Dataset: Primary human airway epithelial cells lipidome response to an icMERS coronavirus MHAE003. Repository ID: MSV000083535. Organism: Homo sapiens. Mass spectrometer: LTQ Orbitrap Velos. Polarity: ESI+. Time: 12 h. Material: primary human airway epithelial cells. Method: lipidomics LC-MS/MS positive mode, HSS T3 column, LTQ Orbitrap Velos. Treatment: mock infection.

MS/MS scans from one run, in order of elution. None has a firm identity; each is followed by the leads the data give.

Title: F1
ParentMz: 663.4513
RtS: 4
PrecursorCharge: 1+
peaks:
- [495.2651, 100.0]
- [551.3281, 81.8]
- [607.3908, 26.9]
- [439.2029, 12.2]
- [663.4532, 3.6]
[M+H]+ of C42H63O4P, probably Tris(2,4-di-tert-butylphenyl)phosphate, CC(C)(C)c1ccc(OP(=O)(Oc2ccc(C(C)(C)C)cc2C(C)(C)C)Oc2ccc(C(C)(C)C)cc2C(C)(C)C)c(C(C)(C)C)c1. Class: Organic phosphoric acids and derivatives. Estimated probability 0.80.
Possible structures for C42H63O4P [M+H]+ (probability): Tris(2,4-di-tert-butylphenyl)phosphate, CC(C)(C)c1ccc(OP(=O)(Oc2ccc(C(C)(C)C)cc2C(C)(C)C)Oc2ccc(C(C)(C)C)cc2C(C)(C)C)c(C(C)(C)C)c1, p=80%; tris(3,5-ditert-butylphenyl) phosphate, CC(C)(C)c1cc(OP(=O)(Oc2cc(C(C)(C)C)cc(C(C)(C)C)c2)Oc2cc(C(C)(C)C)cc(C(C)(C)C)c2)cc(C(C)(C)C)c1, p=4%; none of these, p=16%
Peak formulas, by exact mass: 663.4532 C42H64O4P+ precursor; 607.3908 C38H56O4P+ loss of C4H8; 551.3281 C34H48O4P+; 495.2651 C30H40O4P+; 439.2029 C26H32O4P+

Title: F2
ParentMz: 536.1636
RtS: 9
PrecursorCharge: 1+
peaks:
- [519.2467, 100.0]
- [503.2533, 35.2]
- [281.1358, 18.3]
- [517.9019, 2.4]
Best ion formula, uncertain: C26H26F4N3O3S+. This scan alone may not settle the call. Much of the strong signal is not assigned to this ion.

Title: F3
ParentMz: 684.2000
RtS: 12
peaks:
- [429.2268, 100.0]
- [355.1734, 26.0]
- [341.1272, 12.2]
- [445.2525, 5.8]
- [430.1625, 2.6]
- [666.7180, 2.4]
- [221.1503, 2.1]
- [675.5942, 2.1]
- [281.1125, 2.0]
Likely siloxane background ion. This scan alone may not settle the call. Estimated probability 0.93.

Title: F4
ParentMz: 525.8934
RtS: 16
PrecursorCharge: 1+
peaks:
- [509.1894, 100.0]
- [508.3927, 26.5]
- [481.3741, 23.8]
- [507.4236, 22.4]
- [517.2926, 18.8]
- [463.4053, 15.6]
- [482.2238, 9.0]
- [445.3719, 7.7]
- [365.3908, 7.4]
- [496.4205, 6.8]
Likely inorganic or metal-containing ion. This scan alone may not settle the call. Estimated probability 0.78.

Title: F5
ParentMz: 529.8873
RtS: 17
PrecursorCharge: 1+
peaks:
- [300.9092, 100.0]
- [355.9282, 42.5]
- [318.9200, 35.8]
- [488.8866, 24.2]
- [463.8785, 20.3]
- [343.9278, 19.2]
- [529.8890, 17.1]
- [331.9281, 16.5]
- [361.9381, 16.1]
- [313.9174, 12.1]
Likely inorganic or metal-containing ion. Estimated probability 0.80.

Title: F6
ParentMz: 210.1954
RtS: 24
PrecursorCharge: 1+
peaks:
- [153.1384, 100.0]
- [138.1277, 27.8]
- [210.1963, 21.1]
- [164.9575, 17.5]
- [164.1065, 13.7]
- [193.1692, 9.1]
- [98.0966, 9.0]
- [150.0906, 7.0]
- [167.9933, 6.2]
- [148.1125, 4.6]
Ion C12H24N3+, likely [M+H]+ of C12H23N3; structure open. This scan alone may not settle the call. Estimated probability 0.78.
Peak formulas, by exact mass: 210.1963 C12H24N3+ precursor; 193.1692 C12H21N2+ loss of NH3; 153.1384 C9H17N2+ loss of C3H7N; 138.1277 C9H16N+ loss of C3H8N2; 98.0966 C6H12N+

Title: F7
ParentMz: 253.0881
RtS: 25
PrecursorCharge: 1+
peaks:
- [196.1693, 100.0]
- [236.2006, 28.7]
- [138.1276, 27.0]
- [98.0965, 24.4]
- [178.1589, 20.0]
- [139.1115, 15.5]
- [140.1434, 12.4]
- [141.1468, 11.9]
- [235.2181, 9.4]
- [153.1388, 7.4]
Formula: undetermined. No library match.

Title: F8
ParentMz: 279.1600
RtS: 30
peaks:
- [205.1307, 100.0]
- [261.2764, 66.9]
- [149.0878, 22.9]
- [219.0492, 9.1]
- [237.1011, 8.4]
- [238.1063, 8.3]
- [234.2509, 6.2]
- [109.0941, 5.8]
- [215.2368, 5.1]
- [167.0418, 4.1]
Ion formula C16H23O4+; adduct and structure open. This scan alone may not settle the call. Much of the strong signal is not assigned to this ion.
